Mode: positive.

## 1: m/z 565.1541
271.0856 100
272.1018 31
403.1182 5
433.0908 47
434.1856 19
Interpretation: Best ion formula, uncertain: C26H29O14+. This scan alone may not settle the call. Some main peaks are unassigned, so the spectrum may be mixed. Retention 2714 s. Collision energy 35.

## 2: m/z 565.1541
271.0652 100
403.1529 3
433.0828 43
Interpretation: [M+H]+ of C26H28O14; probably Apiin, O=c1cc(-c2ccc(O)cc2)oc2cc(OC3OC(CO)C(O)C(O)C3OC3OCC(O)(CO)C3O)cc(O)c12 or a near isomer. This scan alone may not settle the call. Retention 2743 s. Collision energy 35.
Peaks: m/z 271.0652 C8H15O10+
Candidates for C26H28O14 [M+H]+, with the chance of each: Apiin, O=c1cc(-c2ccc(O)cc2)oc2cc(OC3OC(CO)C(O)C(O)C3OC3OCC(O)(CO)C3O)cc(O)c12: 71% | something else: 29%

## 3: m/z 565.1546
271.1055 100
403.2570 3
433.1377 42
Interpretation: Best ion formula, uncertain: C26H29O14+. This scan alone may not settle the call. Some main peaks are unassigned, so the spectrum may be mixed. Retention 2782 s. Collision energy 35.

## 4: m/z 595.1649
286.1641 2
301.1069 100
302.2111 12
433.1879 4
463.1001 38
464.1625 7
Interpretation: Best ion formula, uncertain: C27H31O15+. This scan alone may not settle the call. Retention 2787 s. Collision energy 35.
Peaks: m/z 301.1069 C17H17O5+

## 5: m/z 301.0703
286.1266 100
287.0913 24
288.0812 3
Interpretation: Best ion formula, uncertain: C16H13O6+. This scan alone may not settle the call. Some main peaks are unassigned, so the spectrum may be mixed. Retention 2789 s. Collision energy 35.

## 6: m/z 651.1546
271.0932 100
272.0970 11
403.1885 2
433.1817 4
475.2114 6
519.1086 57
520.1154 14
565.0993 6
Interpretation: Candidate ion formulas, none certain: C21H37N2O17P2+ (97% of fragment height). Retention 3010 s. Collision energy 35.

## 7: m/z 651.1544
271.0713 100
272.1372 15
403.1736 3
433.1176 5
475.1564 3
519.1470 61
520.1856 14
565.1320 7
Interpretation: Composition C29H31O17+; not identified further. This scan alone may not settle the call. Some main peaks are unassigned, so the spectrum may be mixed. Retention 3146 s. Collision energy 35.

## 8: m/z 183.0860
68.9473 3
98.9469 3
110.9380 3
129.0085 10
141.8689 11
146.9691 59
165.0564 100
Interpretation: Best ion formula, uncertain: C6H15O6+. This scan alone may not settle the call. Some main peaks are unassigned, so the spectrum may be mixed. Retention 3596 s. Collision energy 35.

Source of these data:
Listed for the study as a whole: Petroselinum crispum, blank sample
Instrument: LTQ-FT (Thermo Fisher Scientific)
Sample: organism: Petroselinum crispum; tissue: shoot; cultivar: Paramount; treatment: cultivation shelf grown
Title: LC-MS analysis of parsley
Accession: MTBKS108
